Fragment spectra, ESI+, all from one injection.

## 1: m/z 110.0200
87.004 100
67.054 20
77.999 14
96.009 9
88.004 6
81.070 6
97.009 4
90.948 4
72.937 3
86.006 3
Unassigned. RT 5.0 min.

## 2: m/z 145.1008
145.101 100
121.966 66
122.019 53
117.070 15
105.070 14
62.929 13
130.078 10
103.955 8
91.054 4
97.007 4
Ion formula C11H13+; adduct and structure open. This scan alone may not settle the call. Much of the strong signal is not assigned to this ion. RT 5.0 min.

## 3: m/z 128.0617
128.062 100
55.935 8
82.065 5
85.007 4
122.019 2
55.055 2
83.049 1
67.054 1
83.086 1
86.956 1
Likely inorganic or metal-containing ion. This scan alone may not settle the call. RT 5.0 min.

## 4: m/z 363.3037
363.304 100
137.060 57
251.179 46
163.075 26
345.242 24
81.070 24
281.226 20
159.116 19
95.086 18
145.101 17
By mass alone: 159.116 C12H15+, 145.101 C11H13+, 95.086 C7H11+, 81.070 C6H9+. RT 4.9 min.

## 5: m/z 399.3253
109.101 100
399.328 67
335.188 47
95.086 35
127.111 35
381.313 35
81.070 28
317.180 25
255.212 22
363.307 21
By mass alone: 127.111 C8H15O+, 109.101 C8H13+, 95.086 C7H11+, 81.070 C6H9+. RT 4.9 min.

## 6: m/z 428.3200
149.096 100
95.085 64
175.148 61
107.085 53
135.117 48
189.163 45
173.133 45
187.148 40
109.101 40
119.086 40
By mass alone: 173.133 C13H17+, 149.096 C10H13O+, 135.117 C10H15+, 119.086 C9H11+, 109.101 C8H13+, 107.085 C8H11+, 95.085 C7H11+. Formula candidates: C24H46NO3S+ 0.15. RT 5.0 min.

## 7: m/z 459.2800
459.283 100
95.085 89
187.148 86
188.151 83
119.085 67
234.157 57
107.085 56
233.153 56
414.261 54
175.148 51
Tentative composition C24H40N2NaO5+. This scan alone may not settle the call. RT 5.0 min.
Peak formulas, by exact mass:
- 95.085 C7H11+
- 107.085 C8H11+
- 119.085 C9H11+
- 175.148 C13H19+
- 187.148 C14H19+
- 233.153 C15H21O2+
- 414.261 C23H37NNaO4+ (loss of CH3NO)
- 459.283 C24H40N2NaO5+ precursor

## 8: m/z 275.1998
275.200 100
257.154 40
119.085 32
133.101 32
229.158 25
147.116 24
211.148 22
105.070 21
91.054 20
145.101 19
Ion formula C18H27O2+; adduct and structure open. RT 4.9 min.
Peak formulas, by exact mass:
- 91.054 C7H7+ (loss of C11H20O2)
- 105.070 C8H9+ (loss of C10H18O2)
- 119.085 C9H11+ (loss of C9H16O2)
- 133.101 C10H13+ (loss of C8H14O2)
- 145.101 C11H13+ (loss of C7H14O2)
- 147.116 C11H15+ (loss of C7H12O2)
- 211.148 C16H19+ (loss of C2H8O2)
- 229.158 C16H21O+ (loss of C2H6O)
- 275.200 C18H27O2+ precursor

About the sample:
Species: Mus musculus
Instrument: Q Exactive
This injection: latitude and longitude as deposited: 42.06 N, 87.67 W; sleep: sleep deprivation; material: stool; method: C18 reverse phase, positive mode, Q Exactive; extract: methanol-water (1:1); strain: C57BL/6N; treatment: BBS (control); time: necropsy
Project: ONR Primary - Stool
MassIVE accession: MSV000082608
